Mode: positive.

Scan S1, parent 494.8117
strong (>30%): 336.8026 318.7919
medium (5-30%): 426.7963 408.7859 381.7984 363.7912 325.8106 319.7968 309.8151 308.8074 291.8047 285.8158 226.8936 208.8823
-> Reads as inorganic or metal-containing ion. Estimated probability 0.80. Retention 592 s.

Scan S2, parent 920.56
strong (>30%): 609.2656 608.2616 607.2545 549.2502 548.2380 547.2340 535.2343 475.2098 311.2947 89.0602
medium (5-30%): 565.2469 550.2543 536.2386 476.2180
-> Ion C55H75N4O8+, likely [M+H]+ of C55H74N4O8; structure open. What was isolated is the M+1 isotope of that ion. Estimated probability 0.74. Retention 592 s.

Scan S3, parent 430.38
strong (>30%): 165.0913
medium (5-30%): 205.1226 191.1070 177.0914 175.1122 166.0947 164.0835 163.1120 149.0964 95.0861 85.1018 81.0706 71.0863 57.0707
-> By mass alone: 165.0913 C10H13O2+, 163.1120 C11H15O+, 149.0964 C10H13O+, 95.0861 C7H11+, 85.1018 C6H13+. Retention 593 s.

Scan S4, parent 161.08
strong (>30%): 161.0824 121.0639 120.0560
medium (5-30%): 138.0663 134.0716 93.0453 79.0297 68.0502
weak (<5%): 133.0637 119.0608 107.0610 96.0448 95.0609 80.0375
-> By mass alone: 107.0610 C6H7N2+, 96.0448 C5H6NO+, 95.0609 C5H7N2+, 93.0453 C5H5N2+, 79.0297 C4H3N2+. Retention 593 s.

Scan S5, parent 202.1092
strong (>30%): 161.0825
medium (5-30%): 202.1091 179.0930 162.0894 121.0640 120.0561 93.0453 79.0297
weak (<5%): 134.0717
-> By mass alone: 161.0825 C8H9N4+, 120.0561 C6H6N3+, 93.0453 C5H5N2+, 79.0297 C4H3N2+. Retention 594 s.

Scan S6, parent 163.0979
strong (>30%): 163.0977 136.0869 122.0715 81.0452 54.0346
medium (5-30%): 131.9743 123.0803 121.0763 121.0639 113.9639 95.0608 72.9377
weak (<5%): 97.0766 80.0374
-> By mass alone: 136.0869 C7H10N3+, 123.0803 C8H11O+, 122.0715 C6H8N3+, 95.0608 C5H7N2+, 81.0452 C4H5N2+. Retention 594 s.

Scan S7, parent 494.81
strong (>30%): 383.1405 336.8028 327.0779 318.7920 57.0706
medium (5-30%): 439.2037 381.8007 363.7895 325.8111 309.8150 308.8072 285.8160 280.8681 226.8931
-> Reads as inorganic or metal-containing ion. Estimated probability 0.80. Retention 596 s.

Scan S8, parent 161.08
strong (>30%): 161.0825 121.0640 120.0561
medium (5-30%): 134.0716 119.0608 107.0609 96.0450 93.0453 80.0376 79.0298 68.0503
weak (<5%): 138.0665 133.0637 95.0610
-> By mass alone: 107.0609 C6H7N2+, 96.0450 C5H6NO+, 95.0610 C5H7N2+, 93.0453 C5H5N2+, 79.0298 C4H3N2+. Retention 596 s.

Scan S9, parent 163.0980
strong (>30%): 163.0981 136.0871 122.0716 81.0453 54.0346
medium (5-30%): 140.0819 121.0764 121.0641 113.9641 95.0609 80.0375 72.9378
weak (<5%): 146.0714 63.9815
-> By mass alone: 136.0871 C7H10N3+, 122.0716 C6H8N3+, 121.0764 C7H9N2+, 95.0609 C5H7N2+, 81.0453 C4H5N2+. Retention 598 s.

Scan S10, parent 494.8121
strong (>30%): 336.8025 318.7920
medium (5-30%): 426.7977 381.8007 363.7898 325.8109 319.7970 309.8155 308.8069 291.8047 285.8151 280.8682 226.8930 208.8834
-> Reads as inorganic or metal-containing ion. Estimated probability 0.80. Retention 599 s.

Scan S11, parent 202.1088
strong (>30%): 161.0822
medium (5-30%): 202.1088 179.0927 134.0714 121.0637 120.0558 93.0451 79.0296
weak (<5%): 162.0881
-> By mass alone: 161.0822 C8H9N4+, 134.0714 C7H8N3+, 120.0558 C6H6N3+, 93.0451 C5H5N2+, 79.0296 C4H3N2+. Retention 599 s.

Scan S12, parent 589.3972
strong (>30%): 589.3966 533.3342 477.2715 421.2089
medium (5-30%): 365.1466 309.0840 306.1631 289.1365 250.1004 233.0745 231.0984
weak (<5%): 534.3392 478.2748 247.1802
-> No annotation. Retention 600 s.

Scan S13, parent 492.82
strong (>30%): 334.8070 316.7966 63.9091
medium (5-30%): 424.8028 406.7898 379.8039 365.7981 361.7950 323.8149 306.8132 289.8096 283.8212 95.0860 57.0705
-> Reads as inorganic or metal-containing ion. Estimated probability 0.80. Retention 600 s.

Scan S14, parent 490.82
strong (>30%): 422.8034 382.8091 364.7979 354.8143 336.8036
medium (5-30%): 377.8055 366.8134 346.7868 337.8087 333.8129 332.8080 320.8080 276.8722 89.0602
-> Reads as inorganic or metal-containing ion. Estimated probability 0.80. Retention 600 s.

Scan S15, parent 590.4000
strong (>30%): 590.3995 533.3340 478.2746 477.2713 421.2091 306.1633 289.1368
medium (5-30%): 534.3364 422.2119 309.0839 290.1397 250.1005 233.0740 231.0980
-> Tentatively CCCCCCCCSc1nc(Nc2cc(C(C)(C)C)c(O)c(C(C)(C)C)c2)nc(SCCCCCCCC)n1 (C33H56N4OS2, [M+H]+). Class: Thioethers. What was isolated is the M+1 isotope of that ion. Estimated probability 0.65. Retention 601 s.

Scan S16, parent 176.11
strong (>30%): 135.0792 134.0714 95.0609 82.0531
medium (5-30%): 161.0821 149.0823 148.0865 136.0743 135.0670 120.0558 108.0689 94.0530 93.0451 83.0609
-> Unassigned. Retention 601 s.

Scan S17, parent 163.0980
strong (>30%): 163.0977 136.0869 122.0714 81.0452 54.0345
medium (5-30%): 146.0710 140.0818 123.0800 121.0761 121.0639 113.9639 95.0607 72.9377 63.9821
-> By mass alone: 136.0869 C7H10N3+, 122.0714 C6H8N3+, 121.0761 C7H9N2+, 95.0607 C5H7N2+, 81.0452 C4H5N2+. Retention 601 s.

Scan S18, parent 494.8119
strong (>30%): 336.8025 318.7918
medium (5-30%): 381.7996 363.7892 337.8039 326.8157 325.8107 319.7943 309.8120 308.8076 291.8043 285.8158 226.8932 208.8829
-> Reads as inorganic or metal-containing ion. Estimated probability 0.80. Retention 602 s.

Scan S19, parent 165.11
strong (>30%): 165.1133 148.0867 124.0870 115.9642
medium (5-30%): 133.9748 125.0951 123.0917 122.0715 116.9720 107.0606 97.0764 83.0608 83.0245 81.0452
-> By mass alone: 97.0764 C5H9N2+, 83.0608 C4H7N2+. Retention 602 s.

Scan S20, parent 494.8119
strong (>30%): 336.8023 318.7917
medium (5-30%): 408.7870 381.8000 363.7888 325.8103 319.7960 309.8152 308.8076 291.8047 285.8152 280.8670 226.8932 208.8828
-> Reads as inorganic or metal-containing ion. Estimated probability 0.80. Retention 603 s.

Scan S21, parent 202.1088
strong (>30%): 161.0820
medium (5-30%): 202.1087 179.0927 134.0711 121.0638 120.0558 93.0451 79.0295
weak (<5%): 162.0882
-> By mass alone: 161.0820 C8H9N4+, 134.0711 C7H8N3+, 120.0558 C6H6N3+, 93.0451 C5H5N2+, 79.0295 C4H3N2+. Retention 603 s.

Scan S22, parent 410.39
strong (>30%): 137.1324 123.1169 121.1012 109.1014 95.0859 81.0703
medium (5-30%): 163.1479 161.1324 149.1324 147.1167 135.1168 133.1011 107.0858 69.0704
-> By mass alone: 137.1324 C10H17+, 123.1169 C9H15+, 109.1014 C8H13+, 95.0859 C7H11+, 81.0703 C6H9+. Retention 603 s.

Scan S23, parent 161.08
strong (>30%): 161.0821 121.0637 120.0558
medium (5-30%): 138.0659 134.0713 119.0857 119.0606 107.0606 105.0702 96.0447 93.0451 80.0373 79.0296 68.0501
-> By mass alone: 107.0606 C6H7N2+, 96.0447 C5H6NO+, 93.0451 C5H5N2+, 79.0296 C4H3N2+, 68.0501 C4H6N+. Retention 603 s.

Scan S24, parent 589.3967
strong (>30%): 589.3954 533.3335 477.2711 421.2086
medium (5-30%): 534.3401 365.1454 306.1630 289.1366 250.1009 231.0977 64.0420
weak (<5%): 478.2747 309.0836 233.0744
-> Unknown. Retention 604 s.

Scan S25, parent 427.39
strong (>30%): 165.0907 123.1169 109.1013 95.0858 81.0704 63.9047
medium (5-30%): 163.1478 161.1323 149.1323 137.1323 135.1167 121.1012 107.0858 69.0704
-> By mass alone: 123.1169 C9H15+, 109.1013 C8H13+, 107.0858 C8H11+, 95.0858 C7H11+, 81.0704 C6H9+. Retention 604 s.

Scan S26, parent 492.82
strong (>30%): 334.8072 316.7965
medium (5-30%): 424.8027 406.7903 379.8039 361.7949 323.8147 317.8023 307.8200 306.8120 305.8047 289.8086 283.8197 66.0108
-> Reads as inorganic or metal-containing ion. Estimated probability 0.80. Retention 604 s.

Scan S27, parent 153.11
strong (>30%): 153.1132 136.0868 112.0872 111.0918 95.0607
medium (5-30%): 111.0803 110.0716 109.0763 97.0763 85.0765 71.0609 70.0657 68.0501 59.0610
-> By mass alone: 85.0765 C4H9N2+, 71.0609 C3H7N2+, 70.0657 C4H8N+, 59.0610 C2H7N2+. Often a marker: 70.0657 (proline immonium); isomers are possible. Retention 604 s.

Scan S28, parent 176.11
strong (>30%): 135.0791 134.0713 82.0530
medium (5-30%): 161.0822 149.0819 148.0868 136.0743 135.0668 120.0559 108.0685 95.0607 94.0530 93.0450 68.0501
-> No annotation. Retention 604 s.

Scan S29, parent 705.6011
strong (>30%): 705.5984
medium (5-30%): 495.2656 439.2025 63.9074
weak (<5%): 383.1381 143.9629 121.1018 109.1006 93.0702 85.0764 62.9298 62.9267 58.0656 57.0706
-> By mass alone: 93.0702 C7H9+, 85.0764 C4H9N2+, 58.0656 C3H8N+, 57.0706 C4H9+. Retention 604 s.

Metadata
Organism: Euphorbiaceae
Instrument: Q-Exactive Plus
Preparation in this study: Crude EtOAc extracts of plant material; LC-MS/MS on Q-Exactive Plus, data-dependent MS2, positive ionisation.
Method: Q-Exactive Plus, ddMS2, positive mode
Material: plant crude extract
Extract: ethyl acetate
Setting: New Caledonia
Study: New Caledonian Euphorbiaceae part2
Accession: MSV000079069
